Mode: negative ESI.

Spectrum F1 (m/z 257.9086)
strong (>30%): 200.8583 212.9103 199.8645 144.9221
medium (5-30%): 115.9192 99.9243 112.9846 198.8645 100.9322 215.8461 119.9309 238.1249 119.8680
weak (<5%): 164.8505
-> Likely inorganic or metal-containing ion. (p = 0.80). RT 4.9 min. CE 21.5.

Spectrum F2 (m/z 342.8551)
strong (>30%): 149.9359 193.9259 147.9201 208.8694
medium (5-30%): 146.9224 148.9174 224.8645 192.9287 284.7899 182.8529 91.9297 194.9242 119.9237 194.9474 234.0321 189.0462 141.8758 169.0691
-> Likely inorganic or metal-containing ion. (p = 0.80). RT 4.9 min. CE 21.5.

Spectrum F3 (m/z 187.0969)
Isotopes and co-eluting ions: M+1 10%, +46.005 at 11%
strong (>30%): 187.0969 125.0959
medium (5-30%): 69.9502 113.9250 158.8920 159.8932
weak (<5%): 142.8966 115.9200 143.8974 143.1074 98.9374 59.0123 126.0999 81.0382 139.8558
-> Likely inorganic or metal-containing ion. This scan alone may not settle the call. (p = 0.78). RT 5.0 min. CE 21.5.

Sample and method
Organism: Solanum lycopersicum
Mass spectrometer: Thermo Q Exactive Plus Orbitrap
Treatment: control (no waterlogging)
Extract: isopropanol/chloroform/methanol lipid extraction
Method: C30 reversed phase, negative mode
Strain: Moneymaker
Material: roots
Title: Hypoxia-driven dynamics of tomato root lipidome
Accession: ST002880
